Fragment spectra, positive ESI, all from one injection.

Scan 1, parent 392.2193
strong (>30%): 70.0650 [C4H8N+] 279.1343 [C14H19N2O4+]
medium (5-30%): 86.0963 [C5H12N+] 136.0757 [C8H10NO+] 183.1492 [C10H19N2O+]
-> Tentatively Ile-Pro-Tyr, CCC(C)C(N)C(=O)N1CCCC1C(=O)NC(Cc1ccc(O)cc1)C(=O)O or a related isomer (C20H29N3O5, [M+H]+). Likely class: Carboxylic acids and derivatives. It comes off at 189 s.
Possible structures for C20H29N3O5 [M+H]+ (probability): Ile-Pro-Tyr, CCC(C)C(N)C(=O)N1CCCC1C(=O)NC(Cc1ccc(O)cc1)C(=O)O (29%) | Leu-Pro-Tyr, CC(C)CC(N)C(=O)N1CCCC1C(=O)NC(Cc1ccc(O)cc1)C(=O)O (15%) | something else (56%)

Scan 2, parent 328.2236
strong (>30%): 70.0650 [C4H8N+] 229.1553 [C11H21N2O3+]
medium (5-30%): 72.0807 [C4H10N+] 84.0807 [C5H10N+] 169.1339 [C9H17N2O+] 215.1396 [C10H19N2O3+]
weak (<5%): 86.0963 [C5H12N+]
-> Tentatively Diprotin B, CC(C)CC(NC(=O)C1CCCN1C(=O)C(N)C(C)C)C(=O)O or a related isomer (C16H29N3O4, [M+H]+). Likely class: Carboxylic acids and derivatives. It comes off at 200 s.
Possible structures for C16H29N3O4 [M+H]+ (probability): Diprotin B, CC(C)CC(NC(=O)C1CCCN1C(=O)C(N)C(C)C)C(=O)O (30%) | CCC(C)C(NC(=O)C1CCCN1C(=O)C(N)C(C)C)C(=O)O (11%) | something else (59%)

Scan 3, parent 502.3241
strong (>30%): 84.0810 [C5H10N+] 184.0970 [C9H14NO3+] 201.1236 [C9H17N2O3+]
medium (5-30%): 85.0650 [C5H9O+] 86.0967 [C5H12N+] 100.0396 [C4H6NO2+] 102.0916 [C5H12NO+] 166.0866 [C9H12NO2+] 168.1023 [C9H14NO2+] 283.1293 [C13H19N2O5+] 319.2333 [C14H31N4O4+] 385.2438 [C18H33N4O5+] 401.2379 502.3206 [C23H44N5O7+ (precursor)]
-> Tentatively NCCCCCN(O)C(=O)CCC(=O)NCCCCCN(O)C(=O)CCC(=O)NCCCCC=O (C23H43N5O7, [M+H]+). Likely class: Fatty Acyls. It comes off at 189 s.
Possible structures for C23H43N5O7 [M+H]+ (probability): NCCCCCN(O)C(=O)CCC(=O)NCCCCCN(O)C(=O)CCC(=O)NCCCCC=O (67%) | something else (33%)

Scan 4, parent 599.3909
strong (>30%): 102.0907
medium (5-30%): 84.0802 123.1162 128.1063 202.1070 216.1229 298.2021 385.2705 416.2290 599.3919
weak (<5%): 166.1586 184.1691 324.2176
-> Small ions: 84.0802 C5H10N+. Ranked ion formulas (unconfirmed): C31H55N2O9+, score 0.34. It comes off at 206 s.

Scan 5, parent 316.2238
strong (>30%): 84.0807 [C5H10N+] 86.0963 [C5H12N+] 102.0913 [C5H12NO+] 114.0912 [C6H12NO+] 116.1070 [C6H14NO+] 120.0914 140.1435 [C9H18N+]
medium (5-30%): 70.0650 [C4H8N+] 72.0806 [C4H10N+] 100.0393 [C4H6NO2+] 123.1167 [C9H15+] 203.1143 234.0224 239.1767
-> Best ion formula, uncertain: C15H30N3O4+. It comes off at 194 s.

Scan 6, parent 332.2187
strong (>30%): 72.0808 [C4H10N+] 173.1286 [C8H17N2O2+]
medium (5-30%): 74.0601 [C3H8NO+] 84.0444 [C4H6NO+] 86.0964 [C5H12N+] 101.0710 [C4H9N2O+] 128.1070 [C7H14NO+] 129.1023 [C6H13N2O+] 201.1235 [C9H17N2O3+]
-> C15H30N3O5+; most likely C15H29N3O5 as [M+H]+. No structure assigned. It comes off at 189 s.
Possible structures for C15H29N3O5 [M+H]+ (probability): Thr-Val-Leu, CC(C)CC(NC(=O)C(NC(=O)C(N)C(C)O)C(C)C)C(=O)O (20%) | Thr-Val-Ile, CCC(C)C(NC(=O)C(NC(=O)C(N)C(C)O)C(C)C)C(=O)O (14%) | something else (66%)

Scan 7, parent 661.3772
strong (>30%): 84.0807 [C5H10N+] 201.1239 [C9H17N2O3+] 213.1242 [C10H17N2O3+] 244.1192 [C12H14N5O+] 319.2354 331.2358 531.3516
medium (5-30%): 96.0809 [C6H10N+] 98.0964 [C6H12N+] 114.0915 [C6H12NO+] 168.1024 [C9H14NO2+] 183.1134 [C9H15N2O2+] 343.1521 [C16H19N6O3+] 401.2447
-> C29H53N6O11+; most likely C29H52N6O11 as [M+H]+. No structure assigned. It comes off at 202 s.

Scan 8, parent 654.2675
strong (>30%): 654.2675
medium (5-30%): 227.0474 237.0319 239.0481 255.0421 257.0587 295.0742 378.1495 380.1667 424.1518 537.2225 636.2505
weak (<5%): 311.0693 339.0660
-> Unknown. It comes off at 209 s.

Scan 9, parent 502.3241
strong (>30%): 84.0807 [C5H10N+] 166.0863 [C9H12NO2+] 184.0969 [C9H14NO3+] 201.1234 [C9H17N2O3+] 401.2396 [C18H33N4O6+]
medium (5-30%): 85.0647 [C5H9O+] 100.0393 [C4H6NO2+] 102.0913 [C5H12NO+] 154.0862 [C8H12NO2+] 165.1023 [C9H13N2O+] 183.1130 [C9H15N2O2+] 283.1292 [C13H19N2O5+] 319.2342 [C14H31N4O4+] 484.3120 [C23H42N5O6+]
-> Tentatively NCCCCCN(O)C(=O)CCC(=O)NCCCCCN(O)C(=O)CCC(=O)NCCCCC=O (C23H43N5O7, [M+H]+). Likely class: Fatty Acyls. It comes off at 203 s.
Possible structures for C23H43N5O7 [M+H]+ (probability): NCCCCCN(O)C(=O)CCC(=O)NCCCCCN(O)C(=O)CCC(=O)NCCCCC=O (70%) | something else (30%)

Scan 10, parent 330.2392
strong (>30%): 72.0805 [C4H10N+] 86.0962 [C5H12N+] 185.1650 [C10H21N2O+]
medium (5-30%): 69.0696 [C5H9+] 217.1552 [C10H21N2O3+]
weak (<5%): 213.1604 [C11H21N2O2+]
-> C16H32N3O4+; most likely C16H31N3O4 as [M+H]+. No structure assigned. It comes off at 206 s.
Possible structures for C16H31N3O4 [M+H]+ (probability): Leu-Val-Val, CC(C)CC(N)C(=O)NC(C(=O)NC(C(=O)O)C(C)C)C(C)C (11%) | Ile-Val-Val, CCC(C)C(N)C(=O)NC(C(=O)NC(C(=O)O)C(C)C)C(C)C (5%) | Val-Ile-Val, CCC(C)C(NC(=O)C(N)C(C)C)C(=O)NC(C(=O)O)C(C)C (5%) | Val-Leu-Val, CC(C)CC(NC(=O)C(N)C(C)C)C(=O)NC(C(=O)O)C(C)C (3%) | something else (76%)

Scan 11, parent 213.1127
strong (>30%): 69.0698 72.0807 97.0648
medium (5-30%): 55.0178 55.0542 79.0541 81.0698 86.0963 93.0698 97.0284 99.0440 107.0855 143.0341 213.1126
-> Mass differences fit C5H8O4 to 81.0698. Small ions: 143.0341 C6H7O4+, 107.0855 C8H11+, 99.0440 C5H7O2+, 97.0648 C6H9O+, 97.0284 C5H5O2+, 93.0698 C7H9+, 81.0698 C6H9+, 79.0541 C6H7+, 72.0807 C4H10N+, 69.0698 C5H9+, 55.0542 C4H7+, 55.0178 C3H3O+. It comes off at 208 s.

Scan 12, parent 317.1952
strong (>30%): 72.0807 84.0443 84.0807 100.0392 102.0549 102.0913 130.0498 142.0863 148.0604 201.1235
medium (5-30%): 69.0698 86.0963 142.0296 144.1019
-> Small ions: 144.1019 C7H14NO2+, 142.0863 C7H12NO2+, 102.0913 C5H12NO+, 102.0549 C4H8NO2+, 100.0392 C4H6NO2+, 86.0963 C5H12N+, 84.0807 C5H10N+, 84.0443 C4H6NO+, 72.0807 C4H10N+, 69.0698 C5H9+. It comes off at 194 s.

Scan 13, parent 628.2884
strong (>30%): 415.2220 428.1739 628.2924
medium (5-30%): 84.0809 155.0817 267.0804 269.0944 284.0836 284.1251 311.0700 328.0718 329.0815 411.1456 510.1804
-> Small ions: 155.0817 C7H11N2O2+, 84.0809 C5H10N+. It comes off at 205 s.

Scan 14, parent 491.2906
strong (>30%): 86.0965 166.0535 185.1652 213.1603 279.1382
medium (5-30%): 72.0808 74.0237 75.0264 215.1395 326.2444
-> Small ions: 86.0965 C5H12N+, 74.0237 C2H4NO2+, 72.0808 C4H10N+. Ranked ion formulas (unconfirmed): C22H43N4O6S+, score 0.20. It comes off at 189 s.

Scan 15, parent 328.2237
strong (>30%): 70.0650 [C4H8N+] 229.1548 [C11H21N2O3+]
medium (5-30%): 72.0807 [C4H10N+] 120.0807 [C8H10N+] 169.1335 [C9H17N2O+]
-> Tentatively Diprotin B, CC(C)CC(NC(=O)C1CCCN1C(=O)C(N)C(C)C)C(=O)O or a related isomer (C16H29N3O4, [M+H]+). Likely class: Carboxylic acids and derivatives. It comes off at 196 s.
Possible structures for C16H29N3O4 [M+H]+ (probability): Diprotin B, CC(C)CC(NC(=O)C1CCCN1C(=O)C(N)C(C)C)C(=O)O (30%) | CCC(C)C(NC(=O)C1CCCN1C(=O)C(N)C(C)C)C(=O)O (11%) | something else (59%)

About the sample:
Sample origin: Streptomyces coelicolor
Instrument: Orbitrap ID-X
Method: Orbitrap ID-X LC-MS/MS
Extract: butanol
Project: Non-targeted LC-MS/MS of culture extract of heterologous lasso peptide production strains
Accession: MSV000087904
